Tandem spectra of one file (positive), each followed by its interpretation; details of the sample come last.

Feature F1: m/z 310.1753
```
310.175   46 <C15H24N3O4+ precursor>
225.123   5 <C11H17N2O3+ (loss of C4H7NO)>
214.127   5
213.123   100 <C10H17N2O3+ (loss of C5H7NO)>
195.112   15 <C10H15N2O2+>
130.086   15 <C6H12NO2+>
128.071   8 <C6H10NO2+>
126.055   31 <C6H8NO2+>
118.086   6 <C5H12NO2+>
116.071   20 <C5H10NO2+>
98.060   18 <C5H8NO+>
84.081   42 <C5H10N+>
70.065   99 <C4H8N+>
```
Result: [M+H]+ of C15H23N3O4; probably Pro-Pro-Pro, O=C(O)C1CCCN1C(=O)C1CCCN1C(=O)C1CCCN1 or a near isomer. Class: Polypeptides. Estimated probability 0.77. RT 0.4 min.
Possible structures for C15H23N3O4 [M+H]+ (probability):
- Pro-Pro-Pro, O=C(O)C1CCCN1C(=O)C1CCCN1C(=O)C1CCCN1 0.77
- none of these 0.23

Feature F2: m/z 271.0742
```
271.074   48 <C11H15N2O4S+ precursor>
237.086   10 <C11H13N2O4+ (loss of H2S)>
227.085   13 <C10H15N2O2S+ (loss of CO2)>
219.076   21 <C11H11N2O3+ (loss of H4OS)>
176.094   20 <C10H12N2O+•>
175.086   4 <C10H11N2O+ (loss of CH4O3S)>
152.070   100 <C8H10NO2+>
150.055   21 <C8H8NO2+>
134.060   21 <C8H8NO+>
121.064   8 <C8H9O+>
84.081   15 <C5H10N+>
70.065   14 <C4H8N+>
```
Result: Tentatively Cc1ncc(CO)c(C2NC(C(=O)O)CS2)c1O (C11H14N2O4S, [M+H]+). Estimated probability 0.53. RT 0.4 min.
Possible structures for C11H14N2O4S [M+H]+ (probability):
- Cc1ncc(CO)c(C2NC(C(=O)O)CS2)c1O 0.53
- Cc1ncc(CO)c(C=NC(CS)C(=O)O)c1O (in silico) 0.07
- none of these 0.40

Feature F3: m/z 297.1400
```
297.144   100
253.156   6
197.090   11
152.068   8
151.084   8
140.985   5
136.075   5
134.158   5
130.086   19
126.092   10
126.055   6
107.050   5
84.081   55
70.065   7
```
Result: Fragments with one fitting formula: 130.086 C6H12NO2+, 126.092 C7H12NO+, 126.055 C6H8NO2+, 84.081 C5H10N+, 70.065 C4H8N+. No confident formula. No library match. RT 0.5 min.

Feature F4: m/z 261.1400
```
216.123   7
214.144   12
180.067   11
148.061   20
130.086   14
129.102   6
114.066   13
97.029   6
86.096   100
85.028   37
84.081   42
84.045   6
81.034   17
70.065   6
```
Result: Fragments with one fitting formula: 130.086 C6H12NO2+, 114.066 C4H8N3O+, 84.081 C5H10N+, 84.045 C4H6NO+, 70.065 C4H8N+. No confident formula. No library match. RT 0.4 min.

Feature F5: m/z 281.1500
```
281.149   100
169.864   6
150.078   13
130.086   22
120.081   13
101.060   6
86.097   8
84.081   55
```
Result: Fragments with one fitting formula: 150.078 C6H8N5+, 130.086 C6H12NO2+, 120.081 C8H10N+, 101.060 C5H9O2+, 86.097 C5H12N+, 84.081 C5H10N+. Formula candidates: C14H21N2O4+, score 0.15. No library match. RT 0.5 min.

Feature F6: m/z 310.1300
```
310.129   83 <C15H20NO6+ precursor>
292.117   82 <C15H18NO5+ (loss of H2O)>
264.123   58 <C14H18NO4+ (loss of CH2O2)>
244.097   24 <C14H14NO3+ (loss of CH6O3)>
213.123   85
182.081   34 <C9H12NO3+>
178.086   23 <C10H12NO2+>
166.086   34 <C9H12NO2+>
165.055   43 <C9H9O3+>
136.075   35 <C8H10NO+>
132.081   62 <C9H10N+>
120.081   100 <C8H10N+>
84.081   33 <C5H10N+>
70.065   80 <C4H8N+>
```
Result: Best ion formula, uncertain: C15H20NO6+. Estimated probability 0.80. RT 0.5 min.

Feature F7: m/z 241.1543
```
241.154   100 <C12H21N2O3+ precursor>
224.090   20
206.081   2
196.108   5
195.112   2 <C10H15N2O2+ (loss of C2H6O)>
177.102   2 <C10H13N2O+ (loss of C2H8O2)>
152.070   3 <C8H10NO2+ (loss of C4H11NO)>
124.039   5 <C6H6NO2+>
101.060   6 <C5H9O2+>
84.081   12 <C5H10N+>
84.044   4 <C4H6NO+>
82.065   3 <C5H8N+>
72.081   5 <C4H10N+>
70.065   2 <C4H8N+>
```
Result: Best ion formula, uncertain: C12H21N2O3+. This scan alone may not settle the call. Estimated probability 0.77. RT 0.4 min.

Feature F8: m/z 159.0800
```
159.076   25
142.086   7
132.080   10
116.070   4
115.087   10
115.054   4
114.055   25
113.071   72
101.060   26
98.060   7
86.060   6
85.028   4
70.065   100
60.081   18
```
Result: No confident formula. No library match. RT 0.4 min.

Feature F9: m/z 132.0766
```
132.077   52 <C4H10N3O2+ precursor>
113.964   12
103.054   4
90.948   7
90.055   100 <C3H8NO2+ (loss of CH2N2)>
86.096   21
72.937   23
```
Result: Likely Creatine, CN(CC(=O)O)C(=N)N (C4H9N3O2, [M+H]+). Estimated probability 0.87. RT 0.5 min.
Possible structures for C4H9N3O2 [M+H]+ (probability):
- Creatine, CN(CC(=O)O)C(=N)N 0.87
- none of these 0.13

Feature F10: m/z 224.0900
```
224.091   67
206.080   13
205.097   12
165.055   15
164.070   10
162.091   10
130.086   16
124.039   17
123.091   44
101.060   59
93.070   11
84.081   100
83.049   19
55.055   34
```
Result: Mass differences fit H2O to 206.080. Fragments with one fitting formula: 130.086 C6H12NO2+, 124.039 C6H6NO2+, 101.060 C5H9O2+, 93.070 C7H9+, 84.081 C5H10N+, 83.049 C5H7O+, 55.055 C4H7+. No confident formula. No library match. RT 0.4 min.

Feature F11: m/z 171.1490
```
171.149   85 <C9H19N2O+ precursor>
148.977   100
130.966   34
126.055   8
125.961   18
107.951   18
89.940   7
89.071   76 <C3H9N2O+ (loss of C6H10)>
86.096   37 <C5H12N+ (loss of C4H7NO)>
84.081   9 <C5H10N+ (loss of C4H9NO)>
84.045   6 <C4H6NO+ (loss of C5H13N)>
83.086   20 <C6H11+ (loss of C3H8N2O)>
72.081   37 <C4H10N+ (loss of C5H9NO)>
72.045   57 <C3H6NO+ (loss of C6H13N)>
```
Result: Best ion formula, uncertain: C9H19N2O+. Estimated probability 0.86. RT 0.5 min.

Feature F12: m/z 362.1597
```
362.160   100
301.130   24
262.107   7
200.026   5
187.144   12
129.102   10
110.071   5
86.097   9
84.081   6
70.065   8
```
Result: Fragments with one fitting formula: 129.102 C6H13N2O+, 110.071 C5H8N3+, 86.097 C5H12N+, 84.081 C5H10N+, 70.065 C4H8N+. No confident formula. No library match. RT 0.5 min.

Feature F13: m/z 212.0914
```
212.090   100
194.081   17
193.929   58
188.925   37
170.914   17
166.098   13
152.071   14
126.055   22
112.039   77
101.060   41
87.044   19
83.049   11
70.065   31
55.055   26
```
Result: Mass differences fit H2O to 194.081, C2H4O2 to 152.071, C5H7NO3 to 83.049. Fragments with one fitting formula: 152.071 C8H10NO2+, 126.055 C6H8NO2+, 112.039 C5H6NO2+, 101.060 C5H9O2+, 87.044 C4H7O2+, 83.049 C5H7O+, 70.065 C4H8N+, 55.055 C4H7+. No confident formula. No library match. RT 0.4 min.

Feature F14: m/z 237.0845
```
237.084   100 <C9H14N2NaO4+ precursor>
220.097   5
220.058   3 <C9H11NNaO4+ (loss of NH3)>
194.796   3
192.086   4
140.032   30 <C4H7NNaO3+ (loss of C5H7NO)>
137.069   3 <C5H10N2NaO+>
123.055   9 <C6H7N2O+>
101.107   3 <C5H13N2+>
101.059   3 <C5H9O2+>
84.081   10 <C5H10N+>
72.081   3 <C4H10N+>
70.065   3 <C4H8N+>
58.066   6 <C3H8N+>
```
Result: Best ion formula, uncertain: C9H14N2NaO4+. Class: Carboxylic acids and derivatives. Estimated probability 0.70. RT 0.5 min.

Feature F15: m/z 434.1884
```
434.188   100 <C17H32N5O4S2+ precursor>
416.178   8 <C17H30N5O3S2+ (loss of H2O)>
323.156   11 <C12H27N4O2S2+>
306.130   7 <C12H24N3O2S2+>
289.167   3
201.069   24
183.113   4 <C9H15N2O2+>
169.097   37 <C8H13N2O2+>
129.138   4 <C7H17N2+>
127.086   15 <C6H11N2O+>
112.112   3 <C7H14N+>
84.081   4 <C5H10N+>
72.081   20 <C4H10N+>
70.065   11 <C4H8N+>
```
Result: Best ion formula, uncertain: C17H32N5O4S2+. Estimated probability 0.64. RT 0.4 min.

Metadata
Organism: Rattus
Acquired on: Q Exactive
Preparation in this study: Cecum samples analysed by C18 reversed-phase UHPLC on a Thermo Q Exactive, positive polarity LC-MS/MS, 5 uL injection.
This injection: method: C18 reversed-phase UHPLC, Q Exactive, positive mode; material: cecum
Data set: SEED - Rat Cecum
